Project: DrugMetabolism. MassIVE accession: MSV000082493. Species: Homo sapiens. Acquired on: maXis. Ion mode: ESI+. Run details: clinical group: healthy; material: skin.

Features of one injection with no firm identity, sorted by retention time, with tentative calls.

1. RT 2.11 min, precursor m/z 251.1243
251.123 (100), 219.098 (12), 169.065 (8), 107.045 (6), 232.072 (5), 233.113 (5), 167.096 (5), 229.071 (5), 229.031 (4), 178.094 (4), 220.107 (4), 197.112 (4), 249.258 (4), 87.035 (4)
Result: Best ion formula, uncertain: C12H20NaO4+. This ion alone may not settle the call.

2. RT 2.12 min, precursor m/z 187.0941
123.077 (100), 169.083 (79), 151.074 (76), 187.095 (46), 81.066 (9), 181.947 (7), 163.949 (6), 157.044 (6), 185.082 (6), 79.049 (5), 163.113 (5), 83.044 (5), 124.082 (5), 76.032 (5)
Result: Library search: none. Ranked ion formulas (unconfirmed): C7H16NaO4+ 0.21. Neutral losses: H2O to 169.083, 2 H2O to 151.074, CH2O2 + H2O to 123.077.

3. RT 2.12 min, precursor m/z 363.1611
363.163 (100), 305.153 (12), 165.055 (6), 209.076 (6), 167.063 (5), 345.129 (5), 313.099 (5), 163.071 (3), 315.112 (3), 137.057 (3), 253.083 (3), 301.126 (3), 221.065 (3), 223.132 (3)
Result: Best ion formula, uncertain: C16H27O9+. This scan alone may not settle the call.

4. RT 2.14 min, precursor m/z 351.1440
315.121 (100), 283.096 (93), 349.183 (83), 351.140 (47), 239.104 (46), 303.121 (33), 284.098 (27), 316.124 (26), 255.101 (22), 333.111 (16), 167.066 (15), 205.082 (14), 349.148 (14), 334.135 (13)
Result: Best ion formula, uncertain: C18H23O7+. This scan alone may not settle the call.
Peak formulas, by exact mass: 239.104 C16H15O2+ loss of C2H8O5; 255.101 C16H15O3+ loss of C2H8O4; 283.096 C17H15O4+ loss of CH8O3; 303.121 C17H19O5+ loss of CH4O2; 315.121 C18H19O5+ loss of 2 H2O; 351.140 C18H23O7+ (precursor)

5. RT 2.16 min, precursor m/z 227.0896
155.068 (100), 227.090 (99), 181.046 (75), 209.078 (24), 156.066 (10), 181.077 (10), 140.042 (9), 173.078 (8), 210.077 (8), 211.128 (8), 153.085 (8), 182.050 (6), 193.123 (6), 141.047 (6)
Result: C11H15O5+; most likely C11H14O5 as [M+H]+. No structure assigned. Much of the strong signal is not assigned to this ion.

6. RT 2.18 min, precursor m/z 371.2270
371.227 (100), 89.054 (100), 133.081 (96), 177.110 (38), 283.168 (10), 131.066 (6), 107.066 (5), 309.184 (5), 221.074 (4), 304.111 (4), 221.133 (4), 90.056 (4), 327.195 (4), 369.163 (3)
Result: Best ion formula, uncertain: C16H35O9+. This scan alone may not settle the call. Much of the strong signal is not assigned to this ion.

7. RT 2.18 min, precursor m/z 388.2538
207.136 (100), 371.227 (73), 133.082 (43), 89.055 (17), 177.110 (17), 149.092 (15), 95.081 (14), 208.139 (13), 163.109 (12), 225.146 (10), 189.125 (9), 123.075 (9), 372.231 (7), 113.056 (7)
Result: Best ion formula, uncertain: C16H38NO9+. This spectrum alone may not be enough to confirm it.
Peak formulas, by exact mass: 177.110 C8H17O4+; 189.125 C13H17O+ loss of C3H21NO8; 207.136 C13H19O2+ loss of C3H19NO7; 225.146 C13H21O3+ loss of C3H17NO6; 371.227 C16H35O9+ loss of NH3
Possible structures for C16H34O9 [M+NH4]+ (probability): Octaethylene glycol, OCCOCCOCCOCCOCCOCCOCCOCCO 34%; not listed 66%

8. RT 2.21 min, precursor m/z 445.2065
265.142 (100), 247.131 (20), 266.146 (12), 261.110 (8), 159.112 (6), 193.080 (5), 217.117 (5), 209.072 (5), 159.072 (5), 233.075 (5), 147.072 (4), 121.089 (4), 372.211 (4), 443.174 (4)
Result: Tentatively dihydrophaseic acid 4-O-glucoside, CC(C=CC1(O)C2(C)COC1(C)CC(OC1OC(CO)C(O)C(O)C1O)C2)=CC(=O)O or a related isomer (C21H32O10, [M+H]+).
Peak formulas, by exact mass: 247.131 C15H19O3+ loss of C6H14O7; 265.142 C15H21O4+ loss of C6H12O6
Possible structures for C21H32O10 [M+H]+ (probability): dihydrophaseic acid 4-O-glucoside, CC(C=CC1(O)C2(C)COC1(C)CC(OC1OC(CO)C(O)C(O)C1O)C2)=CC(=O)O 52%; not listed 48%

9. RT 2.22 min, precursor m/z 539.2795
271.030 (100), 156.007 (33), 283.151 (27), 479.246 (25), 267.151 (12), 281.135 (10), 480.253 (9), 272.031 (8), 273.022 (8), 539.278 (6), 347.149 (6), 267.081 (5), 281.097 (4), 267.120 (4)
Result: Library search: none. Ranked ion formulas (unconfirmed): C27H43N2O7S+ 0.09.

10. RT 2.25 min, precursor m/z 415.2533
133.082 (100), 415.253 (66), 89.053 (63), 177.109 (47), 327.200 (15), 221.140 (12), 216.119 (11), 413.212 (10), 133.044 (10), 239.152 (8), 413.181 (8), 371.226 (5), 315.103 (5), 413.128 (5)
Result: Best ion formula, uncertain: C18H39O10+. Much of the strong signal is not assigned to this ion.

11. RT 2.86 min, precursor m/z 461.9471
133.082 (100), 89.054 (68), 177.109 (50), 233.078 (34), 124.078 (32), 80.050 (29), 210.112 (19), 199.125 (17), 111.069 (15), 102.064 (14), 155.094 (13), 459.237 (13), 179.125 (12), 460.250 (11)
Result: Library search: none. No formula scored well. By mass alone: 102.064 C3H8N3O+, 80.050 C5H6N+.

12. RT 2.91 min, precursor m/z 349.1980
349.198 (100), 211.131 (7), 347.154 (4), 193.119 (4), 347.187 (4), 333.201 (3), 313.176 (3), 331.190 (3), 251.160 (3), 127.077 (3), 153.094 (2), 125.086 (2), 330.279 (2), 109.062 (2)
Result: Best ion formula, uncertain: C20H29O5+. This scan alone may not settle the call.

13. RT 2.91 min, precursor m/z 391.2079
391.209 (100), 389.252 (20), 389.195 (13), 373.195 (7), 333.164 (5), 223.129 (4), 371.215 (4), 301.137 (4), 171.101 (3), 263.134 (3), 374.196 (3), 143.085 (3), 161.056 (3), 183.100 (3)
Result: Best ion formula, uncertain: C20H32NaO6+. This spectrum alone may not be enough to confirm it.

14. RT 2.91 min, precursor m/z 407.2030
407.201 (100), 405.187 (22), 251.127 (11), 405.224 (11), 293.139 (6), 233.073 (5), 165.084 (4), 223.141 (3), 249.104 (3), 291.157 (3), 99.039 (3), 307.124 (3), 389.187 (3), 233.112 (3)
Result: Best ion formula, uncertain: C20H32NaO7+. This spectrum alone may not be enough to confirm it.

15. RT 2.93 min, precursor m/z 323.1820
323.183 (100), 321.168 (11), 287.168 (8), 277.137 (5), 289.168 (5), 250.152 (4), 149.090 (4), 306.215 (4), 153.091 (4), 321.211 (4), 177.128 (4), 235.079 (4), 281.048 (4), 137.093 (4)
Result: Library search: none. No formula scored well. Neutral losses: C2H6O to 277.137. By mass alone: 149.090 C5H13N2O3+.

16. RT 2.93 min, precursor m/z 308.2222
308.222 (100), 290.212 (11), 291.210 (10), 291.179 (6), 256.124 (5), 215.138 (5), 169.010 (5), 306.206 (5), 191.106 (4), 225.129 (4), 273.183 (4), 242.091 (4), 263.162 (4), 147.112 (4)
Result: Best ion formula, uncertain: C18H30NO3+.

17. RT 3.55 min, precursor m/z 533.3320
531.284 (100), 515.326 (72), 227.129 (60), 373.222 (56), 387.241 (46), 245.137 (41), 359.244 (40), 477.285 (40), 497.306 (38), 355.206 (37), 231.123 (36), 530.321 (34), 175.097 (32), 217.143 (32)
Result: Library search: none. No formula scored well. Neutral losses: 2 H2O to 497.306.

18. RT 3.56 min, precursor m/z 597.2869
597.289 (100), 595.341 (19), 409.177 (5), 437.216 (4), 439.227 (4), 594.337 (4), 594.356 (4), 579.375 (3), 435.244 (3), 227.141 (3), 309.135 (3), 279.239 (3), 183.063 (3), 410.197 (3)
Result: Composition C28H46NaO12+; not identified further. This ion alone may not settle the call.

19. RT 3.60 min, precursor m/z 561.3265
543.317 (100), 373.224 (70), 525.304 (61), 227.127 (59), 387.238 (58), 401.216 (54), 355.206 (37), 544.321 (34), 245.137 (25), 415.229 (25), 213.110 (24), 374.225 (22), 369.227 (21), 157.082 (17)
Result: Best ion formula, uncertain: C28H49O11+.
Peak formulas, by exact mass: 213.110 C11H17O4+; 227.127 C12H19O4+; 245.137 C12H21O5+; 355.206 C19H31O6+; 369.227 C20H33O6+ loss of C8H16O5; 373.224 C19H33O7+ loss of C9H16O4; 387.238 C20H35O7+ loss of C8H14O4; 401.216 C20H33O8+ loss of C8H16O3; 415.229 C21H35O8+ loss of C7H14O3; 525.304 C28H45O9+ loss of 2 H2O; 543.317 C28H47O10+ loss of H2O

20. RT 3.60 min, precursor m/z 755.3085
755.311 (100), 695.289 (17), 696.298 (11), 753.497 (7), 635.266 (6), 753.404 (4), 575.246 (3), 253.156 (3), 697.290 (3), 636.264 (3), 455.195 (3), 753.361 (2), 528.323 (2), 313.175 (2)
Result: Best ion formula, uncertain: C34H52NaO17+.
Peak formulas, by exact mass: 575.246 C28H40NaO11+ loss of C6H12O6; 755.311 C34H52NaO17+ (precursor)

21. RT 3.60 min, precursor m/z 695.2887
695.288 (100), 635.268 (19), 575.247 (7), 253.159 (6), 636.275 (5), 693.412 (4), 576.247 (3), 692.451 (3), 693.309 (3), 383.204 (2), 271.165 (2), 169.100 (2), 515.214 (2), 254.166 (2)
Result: Best ion formula, uncertain: C32H48NaO15+.
Peak formulas, by exact mass: 169.100 C13H13+; 253.159 C18H21O+; 271.165 C16H24NaO2+; 515.214 C24H35O12+ loss of C8H13NaO3; 695.288 C32H48NaO15+ (precursor)

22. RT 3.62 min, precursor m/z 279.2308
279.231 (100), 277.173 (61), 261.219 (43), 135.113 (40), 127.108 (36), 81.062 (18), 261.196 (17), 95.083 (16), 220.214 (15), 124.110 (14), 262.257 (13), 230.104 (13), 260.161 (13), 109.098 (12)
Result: Best ion formula, uncertain: C18H31O2+.

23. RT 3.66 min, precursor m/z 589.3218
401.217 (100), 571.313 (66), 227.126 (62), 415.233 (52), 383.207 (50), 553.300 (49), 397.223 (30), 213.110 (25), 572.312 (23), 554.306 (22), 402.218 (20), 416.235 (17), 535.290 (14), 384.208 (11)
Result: Best ion formula, uncertain: C29H49O12+.
Peak formulas, by exact mass: 213.110 C11H17O4+; 227.126 C12H19O4+; 383.207 C20H31O7+; 397.223 C21H33O7+ loss of C8H16O5; 401.217 C20H33O8+ loss of C9H16O4; 415.233 C21H35O8+ loss of C8H14O4; 535.290 C29H43O9+ loss of 3 H2O; 553.300 C29H45O10+ loss of 2 H2O; 571.313 C29H47O11+ loss of H2O

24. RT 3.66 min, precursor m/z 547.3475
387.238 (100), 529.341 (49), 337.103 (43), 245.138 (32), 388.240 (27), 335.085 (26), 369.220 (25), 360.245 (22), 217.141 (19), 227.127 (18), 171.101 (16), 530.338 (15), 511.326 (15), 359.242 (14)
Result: Best ion formula, uncertain: C28H51O10+.
Peak formulas, by exact mass: 171.101 C9H15O3+; 217.141 C11H21O4+; 227.127 C12H19O4+; 245.138 C12H21O5+; 359.242 C19H35O6+ loss of C9H16O4; 387.238 C20H35O7+ loss of C8H16O3; 511.326 C28H47O8+ loss of 2 H2O

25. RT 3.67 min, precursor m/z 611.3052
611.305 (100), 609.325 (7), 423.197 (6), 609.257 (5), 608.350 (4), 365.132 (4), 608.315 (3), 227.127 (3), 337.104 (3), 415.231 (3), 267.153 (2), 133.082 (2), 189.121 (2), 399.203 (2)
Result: Composition C29H48NaO12+; not identified further. This ion alone may not settle the call.

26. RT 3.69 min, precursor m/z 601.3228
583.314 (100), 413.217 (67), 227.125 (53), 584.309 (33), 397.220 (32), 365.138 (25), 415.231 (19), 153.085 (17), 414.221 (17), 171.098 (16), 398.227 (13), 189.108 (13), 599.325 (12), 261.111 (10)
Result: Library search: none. Ranked ion formulas (unconfirmed): C31H45N4O8+ 0.16. Neutral losses: H2O to 583.314.

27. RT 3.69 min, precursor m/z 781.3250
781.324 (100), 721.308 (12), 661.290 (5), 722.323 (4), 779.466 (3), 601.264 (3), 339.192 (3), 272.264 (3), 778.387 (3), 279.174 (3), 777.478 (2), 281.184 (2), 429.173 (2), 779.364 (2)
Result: Best ion formula, uncertain: C36H54NaO17+. This scan alone may not settle the call.
Peak formulas, by exact mass: 279.174 C20H23O+; 281.184 C18H26NaO+; 781.324 C36H54NaO17+ (precursor)

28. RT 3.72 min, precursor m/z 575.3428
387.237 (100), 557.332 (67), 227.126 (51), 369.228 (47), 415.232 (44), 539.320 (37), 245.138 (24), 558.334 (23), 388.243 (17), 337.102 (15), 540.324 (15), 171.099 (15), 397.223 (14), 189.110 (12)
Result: Best ion formula, uncertain: C29H51O11+.
Peak formulas, by exact mass: 189.110 C9H17O4+; 227.126 C12H19O4+; 245.138 C12H21O5+; 369.228 C20H33O6+; 387.237 C20H35O7+ loss of C9H16O4; 397.223 C21H33O7+ loss of C8H18O4; 415.232 C21H35O8+ loss of C8H16O3; 539.320 C29H47O9+ loss of 2 H2O; 557.332 C29H49O10+ loss of H2O

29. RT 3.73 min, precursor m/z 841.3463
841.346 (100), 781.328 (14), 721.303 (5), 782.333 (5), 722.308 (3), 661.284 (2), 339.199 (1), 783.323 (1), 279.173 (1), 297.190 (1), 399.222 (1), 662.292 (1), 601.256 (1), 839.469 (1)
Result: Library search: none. No formula scored well. Neutral losses: C2H4O2 to 781.328, C6H12O6 to 661.284.
